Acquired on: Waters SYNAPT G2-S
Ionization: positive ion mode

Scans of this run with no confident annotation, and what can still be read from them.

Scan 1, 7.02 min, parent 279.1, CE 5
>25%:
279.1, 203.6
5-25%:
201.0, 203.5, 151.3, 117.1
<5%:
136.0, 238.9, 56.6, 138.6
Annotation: The ion is C18H16OP+. A better scan would help confirm this.

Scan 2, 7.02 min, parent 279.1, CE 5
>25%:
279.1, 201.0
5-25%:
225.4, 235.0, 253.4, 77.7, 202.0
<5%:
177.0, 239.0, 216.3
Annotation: The ion is C18H16OP+. A better scan would help confirm this.

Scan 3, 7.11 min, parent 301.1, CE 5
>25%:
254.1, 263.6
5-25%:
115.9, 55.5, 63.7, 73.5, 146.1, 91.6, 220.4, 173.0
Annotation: The ion is C18H15NaOP+. Another ion of the same compound would help confirm this.

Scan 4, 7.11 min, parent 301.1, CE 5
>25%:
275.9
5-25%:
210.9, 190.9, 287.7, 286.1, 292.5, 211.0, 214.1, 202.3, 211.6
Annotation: The ion is C18H15NaOP+. Another ion of the same compound would help confirm this.

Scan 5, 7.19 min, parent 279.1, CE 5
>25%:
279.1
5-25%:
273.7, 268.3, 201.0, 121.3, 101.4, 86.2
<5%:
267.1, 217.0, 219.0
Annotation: The ion is C18H16OP+. A better scan would help confirm this.

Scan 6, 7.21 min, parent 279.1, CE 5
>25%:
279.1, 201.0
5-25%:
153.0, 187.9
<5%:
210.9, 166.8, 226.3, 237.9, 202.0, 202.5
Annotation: The ion is C18H16OP+. A better scan would help confirm this.

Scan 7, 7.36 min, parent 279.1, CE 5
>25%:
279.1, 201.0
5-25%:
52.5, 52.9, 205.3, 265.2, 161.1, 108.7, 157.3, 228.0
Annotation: The ion is C18H16OP+. A better scan would help confirm this.

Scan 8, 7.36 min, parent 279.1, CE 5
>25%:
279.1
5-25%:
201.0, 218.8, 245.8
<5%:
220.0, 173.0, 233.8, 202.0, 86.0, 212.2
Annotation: The ion is C18H16OP+. A better scan would help confirm this.

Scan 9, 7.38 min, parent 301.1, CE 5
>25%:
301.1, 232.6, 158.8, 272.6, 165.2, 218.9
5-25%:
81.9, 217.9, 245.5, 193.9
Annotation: Ion formula probably C18H15NaOP+. Another ion of the same compound would help confirm this.

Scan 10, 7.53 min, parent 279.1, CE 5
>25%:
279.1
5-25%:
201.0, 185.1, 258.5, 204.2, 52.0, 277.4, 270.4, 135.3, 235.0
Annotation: The ion is C18H16OP+. A better scan would help confirm this.

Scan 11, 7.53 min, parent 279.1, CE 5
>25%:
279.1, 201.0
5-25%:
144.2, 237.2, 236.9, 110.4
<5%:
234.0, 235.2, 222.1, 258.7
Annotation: The ion is C18H16OP+. A better scan would help confirm this.

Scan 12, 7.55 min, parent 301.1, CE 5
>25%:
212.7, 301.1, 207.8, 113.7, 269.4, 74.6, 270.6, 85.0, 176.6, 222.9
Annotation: The ion is C18H15NaOP+. Another ion of the same compound would help confirm this.

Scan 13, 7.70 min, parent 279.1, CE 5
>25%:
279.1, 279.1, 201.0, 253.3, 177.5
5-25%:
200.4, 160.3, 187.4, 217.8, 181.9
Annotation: The ion is C18H16OP+. A better scan would help confirm this.

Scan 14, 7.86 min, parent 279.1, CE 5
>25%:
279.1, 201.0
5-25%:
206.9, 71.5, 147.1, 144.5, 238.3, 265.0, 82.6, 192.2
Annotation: Ion formula probably C18H16OP+. A better scan would help confirm this.

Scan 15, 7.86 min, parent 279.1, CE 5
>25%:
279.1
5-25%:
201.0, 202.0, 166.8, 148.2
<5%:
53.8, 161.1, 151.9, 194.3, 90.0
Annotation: The ion is C18H16OP+. A better scan would help confirm this.

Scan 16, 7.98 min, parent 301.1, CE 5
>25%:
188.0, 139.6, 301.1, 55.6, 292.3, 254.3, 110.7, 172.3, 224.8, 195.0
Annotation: Ion formula probably C18H15NaOP+. Another ion of the same compound would help confirm this.

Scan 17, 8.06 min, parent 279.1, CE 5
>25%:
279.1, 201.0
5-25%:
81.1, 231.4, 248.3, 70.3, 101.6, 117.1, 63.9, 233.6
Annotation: The ion is C18H16OP+. A better scan would help confirm this.

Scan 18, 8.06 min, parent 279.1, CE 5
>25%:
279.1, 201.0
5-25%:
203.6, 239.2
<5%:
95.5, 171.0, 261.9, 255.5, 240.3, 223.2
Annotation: The ion is C18H16OP+. A better scan would help confirm this.

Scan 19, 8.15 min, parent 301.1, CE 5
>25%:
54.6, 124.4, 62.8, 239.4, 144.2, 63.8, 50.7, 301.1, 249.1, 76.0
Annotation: Ion formula probably C18H15NaOP+. Another ion of the same compound would help confirm this.

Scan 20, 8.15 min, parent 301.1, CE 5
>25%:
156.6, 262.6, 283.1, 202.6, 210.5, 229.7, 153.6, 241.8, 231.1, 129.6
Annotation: Ion formula probably C18H15NaOP+. Another ion of the same compound would help confirm this.

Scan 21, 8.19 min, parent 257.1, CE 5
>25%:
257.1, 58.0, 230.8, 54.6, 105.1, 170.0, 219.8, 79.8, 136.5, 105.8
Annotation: Ion formula probably C20H17+. This spectrum alone may not be enough to confirm it.

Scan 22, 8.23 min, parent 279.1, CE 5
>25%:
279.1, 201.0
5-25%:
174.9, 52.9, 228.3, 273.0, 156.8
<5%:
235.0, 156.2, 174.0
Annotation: The ion is C18H16OP+. A better scan would help confirm this.

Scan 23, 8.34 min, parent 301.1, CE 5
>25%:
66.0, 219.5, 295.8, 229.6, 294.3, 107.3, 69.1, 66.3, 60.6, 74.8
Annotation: Ion formula probably C18H15NaOP+. Another ion of the same compound would help confirm this.

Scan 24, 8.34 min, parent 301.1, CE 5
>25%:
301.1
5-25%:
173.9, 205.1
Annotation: The ion is C18H15NaOP+. Another ion of the same compound would help confirm this.

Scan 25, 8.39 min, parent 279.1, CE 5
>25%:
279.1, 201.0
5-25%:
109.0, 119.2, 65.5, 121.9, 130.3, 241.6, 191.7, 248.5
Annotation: The ion is C18H16OP+. A better scan would help confirm this.

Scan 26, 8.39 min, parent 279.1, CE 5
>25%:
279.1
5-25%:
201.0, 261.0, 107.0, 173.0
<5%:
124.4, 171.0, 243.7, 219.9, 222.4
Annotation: The ion is C18H16OP+. A better scan would help confirm this.

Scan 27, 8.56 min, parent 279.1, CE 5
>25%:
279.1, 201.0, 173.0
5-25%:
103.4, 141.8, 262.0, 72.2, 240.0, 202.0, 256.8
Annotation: The ion is C18H16OP+. A better scan would help confirm this.

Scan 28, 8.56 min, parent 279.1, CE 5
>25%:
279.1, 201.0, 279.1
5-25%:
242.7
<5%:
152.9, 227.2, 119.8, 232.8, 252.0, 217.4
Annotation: The ion is C18H16OP+. A better scan would help confirm this.

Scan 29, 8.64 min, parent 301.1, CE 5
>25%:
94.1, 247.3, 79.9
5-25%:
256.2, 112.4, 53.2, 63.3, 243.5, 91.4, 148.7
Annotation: Ion formula probably C18H15NaOP+. Another ion of the same compound would help confirm this.

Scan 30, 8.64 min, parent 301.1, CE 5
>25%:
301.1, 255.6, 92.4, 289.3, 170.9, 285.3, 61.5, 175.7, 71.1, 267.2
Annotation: The ion is C18H15NaOP+. Another ion of the same compound would help confirm this.
